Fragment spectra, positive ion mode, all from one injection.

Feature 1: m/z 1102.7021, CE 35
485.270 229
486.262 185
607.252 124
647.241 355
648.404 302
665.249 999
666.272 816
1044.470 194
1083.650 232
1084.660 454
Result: Tentatively Aureobasidin A, CCC(C)C1NC(=O)C2CCCN2C(=O)C(Cc2ccccc2)N(C)C(=O)C(Cc2ccccc2)NC(=O)C(C(C)C)N(C)C(=O)C(C(C)CC)OC(=O)C(C(C)(C)O)N(C)C(=O)C(CC(C)C)NC(=O)C(C(C)C)N(C)C1=O or a related isomer (C60H92N8O11, [M+H]+). What was isolated is the M+1 isotope of that ion. Retention 329 s.

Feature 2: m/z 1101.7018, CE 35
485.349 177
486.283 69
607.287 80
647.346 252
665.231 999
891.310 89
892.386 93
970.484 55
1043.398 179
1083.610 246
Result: Tentatively Aureobasidin A, CCC(C)C1NC(=O)C2CCCN2C(=O)C(Cc2ccccc2)N(C)C(=O)C(Cc2ccccc2)NC(=O)C(C(C)C)N(C)C(=O)C(C(C)CC)OC(=O)C(C(C)(C)O)N(C)C(=O)C(CC(C)C)NC(=O)C(C(C)C)N(C)C1=O or a related isomer (C60H92N8O11, [M+H]+). This scan alone may not settle the call. Retention 331 s.
Ranked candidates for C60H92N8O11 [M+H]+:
Aureobasidin A, CCC(C)C1NC(=O)C2CCCN2C(=O)C(Cc2ccccc2)N(C)C(=O)C(Cc2ccccc2)NC(=O)C(C(C)C)N(C)C(=O)C(C(C)CC)OC(=O)C(C(C)(C)O)N(C)C(=O)C(CC(C)C)NC(=O)C(C(C)C)N(C)C1=O, p=52%
CCC(C)C1OC(=O)C(C(C)(C)O)N(C)C(=O)C(CC(C)C)NC(=O)C(C(C)C)N(C)C(=O)C(CC(C)C)NC(=O)C2CCCN2C(=O)C(Cc2ccccc2)N(C)C(=O)C(Cc2ccccc2)NC(=O)C(C(C)C)N(C)C1=O, p=4%
something else, p=44%

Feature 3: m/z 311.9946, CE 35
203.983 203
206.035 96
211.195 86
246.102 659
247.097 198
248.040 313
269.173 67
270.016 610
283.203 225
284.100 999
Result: Likely metal adduct ion. This scan alone may not settle the call. Retention 332 s.

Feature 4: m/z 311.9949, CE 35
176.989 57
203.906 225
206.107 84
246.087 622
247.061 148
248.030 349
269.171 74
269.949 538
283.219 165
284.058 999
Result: Likely metal adduct ion. This scan alone may not settle the call. Retention 334 s.

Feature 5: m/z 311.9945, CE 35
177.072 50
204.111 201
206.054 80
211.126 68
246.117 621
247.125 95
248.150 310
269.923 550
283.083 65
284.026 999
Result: Likely metal adduct ion. This scan alone may not settle the call. Retention 335 s.

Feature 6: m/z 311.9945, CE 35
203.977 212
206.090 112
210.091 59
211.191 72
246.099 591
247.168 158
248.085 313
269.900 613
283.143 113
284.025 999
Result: Likely metal adduct ion. This scan alone may not settle the call. Retention 338 s.

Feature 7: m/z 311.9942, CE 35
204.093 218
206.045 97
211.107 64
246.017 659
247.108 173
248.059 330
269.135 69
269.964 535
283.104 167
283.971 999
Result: Likely metal adduct ion. This scan alone may not settle the call. Retention 340 s.

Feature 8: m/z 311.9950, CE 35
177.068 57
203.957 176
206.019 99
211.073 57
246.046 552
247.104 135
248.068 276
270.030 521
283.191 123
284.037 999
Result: Likely metal adduct ion. This scan alone may not settle the call. Retention 341 s.

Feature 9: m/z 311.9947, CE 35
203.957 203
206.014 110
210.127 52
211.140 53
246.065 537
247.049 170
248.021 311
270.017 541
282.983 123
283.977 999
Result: Likely metal adduct ion. This scan alone may not settle the call. Retention 343 s.

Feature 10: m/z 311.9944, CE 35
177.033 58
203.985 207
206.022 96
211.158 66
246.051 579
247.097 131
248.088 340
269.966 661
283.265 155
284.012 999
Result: Likely metal adduct ion. This scan alone may not settle the call. Retention 346 s.

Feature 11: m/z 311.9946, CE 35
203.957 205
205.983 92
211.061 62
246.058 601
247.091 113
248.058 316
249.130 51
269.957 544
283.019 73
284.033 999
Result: Likely inorganic or metal-containing ion. This scan alone may not settle the call. Retention 348 s.

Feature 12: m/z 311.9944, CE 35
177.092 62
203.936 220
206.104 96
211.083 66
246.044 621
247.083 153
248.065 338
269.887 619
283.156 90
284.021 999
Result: Likely inorganic or metal-containing ion. This scan alone may not settle the call. Retention 350 s.

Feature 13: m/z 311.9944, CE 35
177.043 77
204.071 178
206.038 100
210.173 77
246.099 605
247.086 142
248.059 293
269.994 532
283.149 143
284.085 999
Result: Likely inorganic or metal-containing ion. This scan alone may not settle the call. Retention 353 s.

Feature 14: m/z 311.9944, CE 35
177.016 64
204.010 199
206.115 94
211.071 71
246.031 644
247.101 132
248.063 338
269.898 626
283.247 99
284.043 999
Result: Likely inorganic or metal-containing ion. This scan alone may not settle the call. Retention 355 s.

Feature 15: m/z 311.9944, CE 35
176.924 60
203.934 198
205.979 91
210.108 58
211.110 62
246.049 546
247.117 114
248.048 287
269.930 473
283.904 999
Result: Likely inorganic or metal-containing ion. This scan alone may not settle the call. Retention 357 s.

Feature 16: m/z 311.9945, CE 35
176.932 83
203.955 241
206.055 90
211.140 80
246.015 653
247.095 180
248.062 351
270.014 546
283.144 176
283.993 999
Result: Likely inorganic or metal-containing ion. This scan alone may not settle the call. Retention 360 s.

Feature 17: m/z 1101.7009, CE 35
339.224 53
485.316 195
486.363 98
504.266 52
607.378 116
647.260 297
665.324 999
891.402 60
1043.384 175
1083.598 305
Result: Tentatively Aureobasidin A, CCC(C)C1NC(=O)C2CCCN2C(=O)C(Cc2ccccc2)N(C)C(=O)C(Cc2ccccc2)NC(=O)C(C(C)C)N(C)C(=O)C(C(C)CC)OC(=O)C(C(C)(C)O)N(C)C(=O)C(CC(C)C)NC(=O)C(C(C)C)N(C)C1=O or a related isomer (C60H92N8O11, [M+H]+). Retention 362 s.
Ranked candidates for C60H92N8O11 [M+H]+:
Aureobasidin A, CCC(C)C1NC(=O)C2CCCN2C(=O)C(Cc2ccccc2)N(C)C(=O)C(Cc2ccccc2)NC(=O)C(C(C)C)N(C)C(=O)C(C(C)CC)OC(=O)C(C(C)(C)O)N(C)C(=O)C(CC(C)C)NC(=O)C(C(C)C)N(C)C1=O, p=56%
something else, p=44%

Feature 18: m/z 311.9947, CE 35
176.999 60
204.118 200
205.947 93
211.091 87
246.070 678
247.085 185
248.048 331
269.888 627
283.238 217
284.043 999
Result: Likely inorganic or metal-containing ion. This scan alone may not settle the call. Retention 362 s.

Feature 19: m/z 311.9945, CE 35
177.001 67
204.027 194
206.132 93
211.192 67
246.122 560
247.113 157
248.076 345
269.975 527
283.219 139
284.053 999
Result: Likely inorganic or metal-containing ion. This scan alone may not settle the call. Retention 364 s.

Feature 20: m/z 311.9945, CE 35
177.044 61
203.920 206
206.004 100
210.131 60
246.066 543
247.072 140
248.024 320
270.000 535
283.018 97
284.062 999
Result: Likely inorganic or metal-containing ion. This scan alone may not settle the call. Retention 366 s.

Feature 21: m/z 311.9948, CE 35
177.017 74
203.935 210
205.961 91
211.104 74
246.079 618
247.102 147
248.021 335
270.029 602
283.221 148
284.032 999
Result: Likely inorganic or metal-containing ion. This scan alone may not settle the call. Retention 368 s.

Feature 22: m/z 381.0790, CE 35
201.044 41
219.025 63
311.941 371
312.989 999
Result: Likely inorganic or metal-containing ion. This scan alone may not settle the call. Retention 375 s.

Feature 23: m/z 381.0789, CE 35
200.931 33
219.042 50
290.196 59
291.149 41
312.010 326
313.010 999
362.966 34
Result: Likely inorganic or metal-containing ion. This scan alone may not settle the call. Retention 377 s.

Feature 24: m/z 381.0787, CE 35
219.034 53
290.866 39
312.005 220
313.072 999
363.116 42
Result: Likely inorganic or metal-containing ion. This scan alone may not settle the call. Retention 378 s.

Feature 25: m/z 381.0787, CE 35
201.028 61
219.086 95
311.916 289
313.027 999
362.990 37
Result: Likely inorganic or metal-containing ion. This scan alone may not settle the call. Retention 380 s.

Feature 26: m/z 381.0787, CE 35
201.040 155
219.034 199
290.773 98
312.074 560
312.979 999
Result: Likely inorganic or metal-containing ion. This scan alone may not settle the call. Retention 381 s.

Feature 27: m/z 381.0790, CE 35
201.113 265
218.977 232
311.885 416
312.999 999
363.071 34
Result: Likely inorganic or metal-containing ion. This scan alone may not settle the call. Retention 383 s.

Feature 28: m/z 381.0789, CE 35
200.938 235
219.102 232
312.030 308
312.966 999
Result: Likely inorganic or metal-containing ion. Retention 385 s.

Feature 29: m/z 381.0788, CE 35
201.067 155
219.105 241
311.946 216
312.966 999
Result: Likely inorganic or metal-containing ion. This scan alone may not settle the call. Retention 389 s.

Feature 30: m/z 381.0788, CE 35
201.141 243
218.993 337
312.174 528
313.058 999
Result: Likely inorganic or metal-containing ion. This scan alone may not settle the call. Retention 392 s.

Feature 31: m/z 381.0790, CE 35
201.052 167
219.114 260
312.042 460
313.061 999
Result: Likely inorganic or metal-containing ion. This scan alone may not settle the call. Retention 393 s.

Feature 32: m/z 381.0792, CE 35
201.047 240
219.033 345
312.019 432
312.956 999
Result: Likely inorganic or metal-containing ion. This scan alone may not settle the call. Retention 395 s.

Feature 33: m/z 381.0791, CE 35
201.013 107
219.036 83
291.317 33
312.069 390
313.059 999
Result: Likely inorganic or metal-containing ion. This scan alone may not settle the call. Retention 398 s.

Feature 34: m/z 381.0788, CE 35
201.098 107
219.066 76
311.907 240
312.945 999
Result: Likely inorganic or metal-containing ion. This scan alone may not settle the call. Retention 399 s.

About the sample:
Study organism: Brassica oleracea var. capitata
Acquired on: LTQ-FT (Thermo Fisher Scientific)
Run details: organism: Brassica oleracea var. capitata; tissue: leaf; cultivar: Kanpachi
Title: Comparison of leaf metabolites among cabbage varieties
